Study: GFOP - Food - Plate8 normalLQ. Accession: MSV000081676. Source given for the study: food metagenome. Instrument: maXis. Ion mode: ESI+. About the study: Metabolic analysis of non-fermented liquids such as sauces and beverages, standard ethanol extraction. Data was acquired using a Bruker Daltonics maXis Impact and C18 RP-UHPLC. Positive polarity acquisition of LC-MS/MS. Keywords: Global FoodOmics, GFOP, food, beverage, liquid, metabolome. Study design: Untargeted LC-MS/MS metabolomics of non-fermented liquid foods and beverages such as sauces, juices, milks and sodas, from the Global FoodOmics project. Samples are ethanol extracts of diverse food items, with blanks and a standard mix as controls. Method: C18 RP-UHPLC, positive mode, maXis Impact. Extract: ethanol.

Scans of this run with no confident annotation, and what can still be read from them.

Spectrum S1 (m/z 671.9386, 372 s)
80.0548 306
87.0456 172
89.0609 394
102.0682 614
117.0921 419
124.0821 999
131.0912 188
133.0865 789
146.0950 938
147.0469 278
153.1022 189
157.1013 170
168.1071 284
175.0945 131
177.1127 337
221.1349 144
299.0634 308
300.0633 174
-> Low-mass fragments fit 157.1013 C12H13+, 153.1022 C8H13N2O+. No confident formula. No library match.

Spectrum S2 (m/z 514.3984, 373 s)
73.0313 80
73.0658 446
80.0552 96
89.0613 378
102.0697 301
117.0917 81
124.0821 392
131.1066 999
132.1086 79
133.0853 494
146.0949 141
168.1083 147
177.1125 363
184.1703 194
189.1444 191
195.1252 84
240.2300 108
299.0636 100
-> Low-mass fragments fit 131.1066 C7H15O2+, 117.0917 C6H13O2+. No confident formula. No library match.

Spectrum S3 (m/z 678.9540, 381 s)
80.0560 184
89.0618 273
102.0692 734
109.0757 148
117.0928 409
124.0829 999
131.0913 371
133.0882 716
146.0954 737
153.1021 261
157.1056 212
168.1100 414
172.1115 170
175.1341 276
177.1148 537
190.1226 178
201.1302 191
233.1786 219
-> Low-mass fragments fit 153.1021 C8H13N2O+, 109.0757 C6H9N2+. No confident formula. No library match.

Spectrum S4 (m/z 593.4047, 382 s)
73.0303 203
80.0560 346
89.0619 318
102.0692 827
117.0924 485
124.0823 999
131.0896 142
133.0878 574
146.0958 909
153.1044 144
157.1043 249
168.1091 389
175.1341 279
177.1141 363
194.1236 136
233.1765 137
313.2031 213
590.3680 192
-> No confident formula. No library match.

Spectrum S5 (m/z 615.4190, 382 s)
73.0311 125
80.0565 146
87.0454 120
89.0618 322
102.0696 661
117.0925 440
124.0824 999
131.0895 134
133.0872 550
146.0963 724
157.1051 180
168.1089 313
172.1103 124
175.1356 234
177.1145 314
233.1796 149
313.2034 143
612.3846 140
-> Low-mass fragments fit 146.0963 C10H12N+. No confident formula. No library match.

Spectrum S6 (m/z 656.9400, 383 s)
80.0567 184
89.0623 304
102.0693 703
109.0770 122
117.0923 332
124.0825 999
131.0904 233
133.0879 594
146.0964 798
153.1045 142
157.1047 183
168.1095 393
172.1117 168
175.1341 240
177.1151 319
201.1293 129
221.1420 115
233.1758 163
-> Low-mass fragments fit 172.1117 C12H14N+, 146.0964 C10H12N+. No confident formula. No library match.

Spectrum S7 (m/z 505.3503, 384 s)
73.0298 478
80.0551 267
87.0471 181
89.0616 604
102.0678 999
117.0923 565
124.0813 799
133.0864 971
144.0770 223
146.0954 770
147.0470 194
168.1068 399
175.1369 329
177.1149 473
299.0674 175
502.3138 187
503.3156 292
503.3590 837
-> Low-mass fragments fit 144.0770 C5H10N3O2+. No confident formula. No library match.

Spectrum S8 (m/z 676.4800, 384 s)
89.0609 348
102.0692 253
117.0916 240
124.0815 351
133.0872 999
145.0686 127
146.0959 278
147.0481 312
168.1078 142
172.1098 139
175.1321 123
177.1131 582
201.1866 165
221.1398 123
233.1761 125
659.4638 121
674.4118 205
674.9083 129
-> Low-mass fragments fit 146.0959 C10H12N+, 117.0916 C6H13O2+. No confident formula. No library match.

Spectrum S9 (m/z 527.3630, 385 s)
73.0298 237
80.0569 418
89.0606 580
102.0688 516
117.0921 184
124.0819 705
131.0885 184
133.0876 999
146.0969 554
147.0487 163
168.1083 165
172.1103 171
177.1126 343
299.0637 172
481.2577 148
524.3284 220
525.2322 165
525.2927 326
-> Low-mass fragments fit 146.0969 C10H12N+. No confident formula. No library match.

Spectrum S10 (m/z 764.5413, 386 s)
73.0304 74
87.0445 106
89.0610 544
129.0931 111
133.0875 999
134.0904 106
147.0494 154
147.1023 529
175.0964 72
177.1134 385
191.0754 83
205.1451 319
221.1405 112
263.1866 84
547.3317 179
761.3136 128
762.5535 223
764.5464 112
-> Low-mass fragments fit 147.1023 C7H15O3+, 87.0445 C4H7O2+. No confident formula. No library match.

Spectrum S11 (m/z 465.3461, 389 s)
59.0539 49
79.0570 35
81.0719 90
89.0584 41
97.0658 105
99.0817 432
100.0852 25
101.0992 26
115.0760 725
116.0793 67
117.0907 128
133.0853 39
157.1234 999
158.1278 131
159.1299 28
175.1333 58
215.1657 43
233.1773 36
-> Low-mass fragments fit 117.0907 C6H13O2+, 115.0760 C6H11O2+. No confident formula. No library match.

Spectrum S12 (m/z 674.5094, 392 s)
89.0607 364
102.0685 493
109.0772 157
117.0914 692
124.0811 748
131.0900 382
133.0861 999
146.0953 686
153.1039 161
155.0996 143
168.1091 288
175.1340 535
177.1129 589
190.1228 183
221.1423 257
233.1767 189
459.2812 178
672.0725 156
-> Low-mass fragments fit 117.0914 C6H13O2+. No confident formula. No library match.

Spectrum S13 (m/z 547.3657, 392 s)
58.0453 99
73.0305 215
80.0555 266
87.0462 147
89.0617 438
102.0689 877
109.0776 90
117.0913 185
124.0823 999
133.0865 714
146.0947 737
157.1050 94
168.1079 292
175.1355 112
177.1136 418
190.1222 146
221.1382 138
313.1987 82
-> Low-mass fragments fit 117.0913 C6H13O2+. No confident formula. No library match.

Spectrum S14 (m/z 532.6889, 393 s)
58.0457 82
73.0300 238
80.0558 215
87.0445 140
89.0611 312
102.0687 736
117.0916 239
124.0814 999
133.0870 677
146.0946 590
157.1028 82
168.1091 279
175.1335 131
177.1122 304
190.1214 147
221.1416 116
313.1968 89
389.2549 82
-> Low-mass fragments fit 117.0916 C6H13O2+, 87.0445 C4H7O2+. No confident formula. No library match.

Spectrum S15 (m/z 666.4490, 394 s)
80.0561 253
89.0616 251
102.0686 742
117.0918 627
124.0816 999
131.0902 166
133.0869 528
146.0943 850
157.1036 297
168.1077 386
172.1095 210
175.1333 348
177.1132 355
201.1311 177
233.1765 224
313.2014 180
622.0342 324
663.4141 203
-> No confident formula. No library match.

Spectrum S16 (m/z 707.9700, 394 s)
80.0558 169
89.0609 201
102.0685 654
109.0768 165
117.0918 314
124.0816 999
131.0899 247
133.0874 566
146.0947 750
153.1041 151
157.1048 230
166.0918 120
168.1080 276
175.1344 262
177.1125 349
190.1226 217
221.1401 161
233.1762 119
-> No confident formula. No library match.

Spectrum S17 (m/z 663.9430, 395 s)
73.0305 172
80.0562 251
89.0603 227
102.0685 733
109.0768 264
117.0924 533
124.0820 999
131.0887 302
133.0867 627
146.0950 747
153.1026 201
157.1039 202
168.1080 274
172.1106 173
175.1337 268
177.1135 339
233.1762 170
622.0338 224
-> Low-mass fragments fit 153.1026 C8H13N2O+, 89.0603 C4H9O2+. Commonly read as 89.0603 (polyethylene glycol unit), though other structures fit. No confident formula. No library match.

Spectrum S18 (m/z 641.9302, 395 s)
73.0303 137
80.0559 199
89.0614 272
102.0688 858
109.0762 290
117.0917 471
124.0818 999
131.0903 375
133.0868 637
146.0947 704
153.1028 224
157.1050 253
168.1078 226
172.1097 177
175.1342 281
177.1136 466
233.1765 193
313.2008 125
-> Low-mass fragments fit 153.1028 C8H13N2O+, 117.0917 C6H13O2+, 109.0762 C6H9N2+. No confident formula. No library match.

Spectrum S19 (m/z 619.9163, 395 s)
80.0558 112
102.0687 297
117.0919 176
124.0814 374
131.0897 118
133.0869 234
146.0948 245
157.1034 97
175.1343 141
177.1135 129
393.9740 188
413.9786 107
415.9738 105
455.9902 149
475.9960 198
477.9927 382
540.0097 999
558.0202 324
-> No confident formula. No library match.

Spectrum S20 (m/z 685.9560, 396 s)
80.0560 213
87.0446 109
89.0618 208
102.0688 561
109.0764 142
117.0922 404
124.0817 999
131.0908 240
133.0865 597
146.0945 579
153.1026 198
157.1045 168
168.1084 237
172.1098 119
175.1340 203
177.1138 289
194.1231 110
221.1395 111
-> Low-mass fragments fit 153.1026 C8H13N2O+, 109.0764 C6H9N2+, 87.0446 C4H7O2+. No confident formula. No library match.

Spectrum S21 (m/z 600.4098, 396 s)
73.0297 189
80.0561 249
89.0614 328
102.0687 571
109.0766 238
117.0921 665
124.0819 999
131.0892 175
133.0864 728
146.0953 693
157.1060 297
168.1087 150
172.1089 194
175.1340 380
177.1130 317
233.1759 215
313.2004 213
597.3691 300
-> Low-mass fragments fit 109.0766 C6H9N2+. No confident formula. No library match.

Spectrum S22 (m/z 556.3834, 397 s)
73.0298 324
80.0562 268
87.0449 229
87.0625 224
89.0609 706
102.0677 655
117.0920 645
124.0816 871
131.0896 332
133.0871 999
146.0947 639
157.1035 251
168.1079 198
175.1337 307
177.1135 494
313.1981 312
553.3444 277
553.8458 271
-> Ion formula probably C30H54NO8+. The call may need more than this one scan.

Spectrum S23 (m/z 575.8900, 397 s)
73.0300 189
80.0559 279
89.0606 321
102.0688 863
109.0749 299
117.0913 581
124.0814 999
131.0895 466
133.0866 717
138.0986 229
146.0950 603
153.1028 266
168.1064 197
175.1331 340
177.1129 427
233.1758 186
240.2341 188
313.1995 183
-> Low-mass fragments fit 153.1028 C8H13N2O+, 117.0913 C6H13O2+. No confident formula. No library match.

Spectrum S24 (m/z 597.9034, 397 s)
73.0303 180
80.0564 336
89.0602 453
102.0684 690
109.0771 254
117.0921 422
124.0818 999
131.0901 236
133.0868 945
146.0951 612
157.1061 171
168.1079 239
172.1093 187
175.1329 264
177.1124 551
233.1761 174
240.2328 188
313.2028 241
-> Low-mass fragments fit 89.0602 C4H9O2+. Commonly read as 89.0602 (polyethylene glycol unit), though other structures fit. No confident formula. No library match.

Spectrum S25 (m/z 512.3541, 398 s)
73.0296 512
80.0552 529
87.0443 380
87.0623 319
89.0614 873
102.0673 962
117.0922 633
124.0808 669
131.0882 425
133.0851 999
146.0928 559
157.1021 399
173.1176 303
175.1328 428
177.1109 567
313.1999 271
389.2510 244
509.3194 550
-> Low-mass fragments fit 173.1176 C9H17O3+, 146.0928 C5H12N3O2+, 87.0443 C4H7O2+. No confident formula. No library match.
